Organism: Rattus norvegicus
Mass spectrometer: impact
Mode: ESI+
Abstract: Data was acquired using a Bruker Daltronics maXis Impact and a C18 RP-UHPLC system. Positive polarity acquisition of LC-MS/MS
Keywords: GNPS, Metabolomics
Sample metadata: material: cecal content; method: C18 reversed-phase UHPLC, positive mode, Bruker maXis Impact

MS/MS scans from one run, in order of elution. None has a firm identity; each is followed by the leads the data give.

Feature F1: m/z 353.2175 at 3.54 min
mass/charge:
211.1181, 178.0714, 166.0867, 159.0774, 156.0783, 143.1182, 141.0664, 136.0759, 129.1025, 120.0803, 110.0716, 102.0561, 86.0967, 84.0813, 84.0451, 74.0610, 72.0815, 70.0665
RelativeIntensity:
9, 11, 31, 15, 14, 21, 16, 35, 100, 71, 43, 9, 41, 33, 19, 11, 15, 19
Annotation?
Small ions: 166.0867 C9H12NO2+, 143.1182 C7H15N2O+, 141.0664 C6H9N2O2+, 136.0759 C8H10NO+, 129.1025 C6H13N2O+, 120.0803 C8H10N+, 110.0716 C5H8N3+, 86.0967 C5H12N+, 84.0813 C5H10N+. Possible markers: 136.0759 (tyrosine immonium), 120.0803 (phenylalanine immonium), 110.0716 (histidine immonium).

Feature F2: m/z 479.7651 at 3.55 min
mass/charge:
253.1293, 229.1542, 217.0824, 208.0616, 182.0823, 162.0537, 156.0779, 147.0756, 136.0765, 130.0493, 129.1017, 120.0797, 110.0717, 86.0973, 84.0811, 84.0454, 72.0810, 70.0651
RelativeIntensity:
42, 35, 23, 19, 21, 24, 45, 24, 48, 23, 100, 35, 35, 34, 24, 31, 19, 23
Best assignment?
Small ions: 130.0493 C5H8NO3+, 129.1017 C6H13N2O+, 84.0811 C5H10N+, 72.0810 C4H10N+, 70.0651 C4H8N+. Possible markers: 84.0811 (lysine or pipecolate immonium), 70.0651 (proline immonium).

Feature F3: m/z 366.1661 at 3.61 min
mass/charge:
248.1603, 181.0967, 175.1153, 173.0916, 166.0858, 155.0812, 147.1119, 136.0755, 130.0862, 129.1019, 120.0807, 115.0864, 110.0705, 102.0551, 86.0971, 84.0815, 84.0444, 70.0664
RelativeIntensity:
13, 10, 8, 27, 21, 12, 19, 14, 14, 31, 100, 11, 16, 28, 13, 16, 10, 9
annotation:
-, C9H13N2O2+, -, C7H13N2O3+, C9H12NO2+, C7H11N2O2+, C6H15N2O2+, C8H10NO+, C6H12NO2+, C6H13N2O+, C8H10N+, C5H11N2O+, C5H8N3+, C4H8NO2+, C5H12N+, C5H10N+, C4H6NO+, -
Which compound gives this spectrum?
[M+H]+ of C17H23N3O6; a weak lead is Ala-Phe-Glu, CC(N)C(=O)NC(Cc1ccccc1)C(=O)NC(CCC(=O)O)C(=O)O or something close to it.

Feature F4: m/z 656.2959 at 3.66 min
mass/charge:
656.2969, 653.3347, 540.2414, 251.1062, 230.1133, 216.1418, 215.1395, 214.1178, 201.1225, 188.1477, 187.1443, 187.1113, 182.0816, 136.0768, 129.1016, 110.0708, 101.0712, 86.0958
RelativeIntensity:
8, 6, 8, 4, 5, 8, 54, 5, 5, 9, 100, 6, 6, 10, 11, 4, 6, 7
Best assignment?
Small ions: 101.0712 C4H9N2O+, 86.0958 C5H12N+.

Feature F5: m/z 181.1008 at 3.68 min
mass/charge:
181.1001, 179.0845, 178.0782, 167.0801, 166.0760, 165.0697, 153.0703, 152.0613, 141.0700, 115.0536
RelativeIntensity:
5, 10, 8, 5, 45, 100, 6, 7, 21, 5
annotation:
precursor, -, -, -, -, C13H9+ (loss of CH4), C12H9+ (loss of C2H4), -, C11H9+ (loss of C3H4), C9H7+ (loss of C5H6)
Best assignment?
Best ion formula, uncertain: C14H13+.
Structure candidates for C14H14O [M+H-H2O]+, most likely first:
  cyclopropyl(naphthalen-2-yl)methanol, OC(c1ccc2ccccc2c1)C1CC1: 0.07
  4-naphthalen-2-ylbut-3-en-2-ol, CC(O)C=Cc1ccc2ccccc2c1: 0.06
  other: 0.87

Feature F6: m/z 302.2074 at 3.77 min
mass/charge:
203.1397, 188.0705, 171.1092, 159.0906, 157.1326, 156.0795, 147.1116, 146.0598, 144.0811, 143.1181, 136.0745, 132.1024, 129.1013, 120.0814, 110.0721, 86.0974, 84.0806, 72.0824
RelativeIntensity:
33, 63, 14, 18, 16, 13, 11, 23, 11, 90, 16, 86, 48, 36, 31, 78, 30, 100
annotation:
C9H19N2O3+ (loss of C5H9NO), -, -, -, C8H17N2O+, -, -, C9H8NO+, C10H10N+, C7H15N2O+, -, C6H14NO2+, C6H13N2O+, C8H10N+, C5H8N3+, -, C5H10N+, -
What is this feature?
Likely formula C14H27N3O4 ([M+H]+, ion C14H28N3O4+). This scan alone may not settle the call.
Structure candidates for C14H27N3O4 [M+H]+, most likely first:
  Ala-Val-Leu, CC(C)CC(NC(=O)C(NC(=O)C(C)N)C(C)C)C(=O)O: 0.17
  Ala-Val-Ile, CCC(C)C(NC(=O)C(NC(=O)C(C)N)C(C)C)C(=O)O: 0.10
  other: 0.73

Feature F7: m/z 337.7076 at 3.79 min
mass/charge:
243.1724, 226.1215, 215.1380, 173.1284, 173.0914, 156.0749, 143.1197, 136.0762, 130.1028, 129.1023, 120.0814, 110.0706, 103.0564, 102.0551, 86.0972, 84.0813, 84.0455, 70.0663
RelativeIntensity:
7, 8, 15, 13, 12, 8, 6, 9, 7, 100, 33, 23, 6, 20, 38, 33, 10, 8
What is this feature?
Small ions: 136.0762 C8H10NO+, 129.1023 C6H13N2O+, 102.0551 C4H8NO2+, 84.0813 C5H10N+. Possible markers: 84.0813 (lysine or pipecolate immonium).

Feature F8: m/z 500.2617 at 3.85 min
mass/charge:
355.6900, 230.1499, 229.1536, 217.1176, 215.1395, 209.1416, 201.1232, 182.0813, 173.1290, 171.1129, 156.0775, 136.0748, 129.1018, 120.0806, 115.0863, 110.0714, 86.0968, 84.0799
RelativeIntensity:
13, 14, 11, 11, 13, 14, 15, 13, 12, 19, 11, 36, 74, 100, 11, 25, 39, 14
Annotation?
Small ions: 171.1129 C8H15N2O2+, 129.1018 C6H13N2O+, 120.0806 C8H10N+, 115.0863 C5H11N2O+, 110.0714 C5H8N3+, 86.0968 C5H12N+. Possible markers: 120.0806 (phenylalanine immonium), 110.0714 (histidine immonium), 86.0968 (leucine or isoleucine immonium).
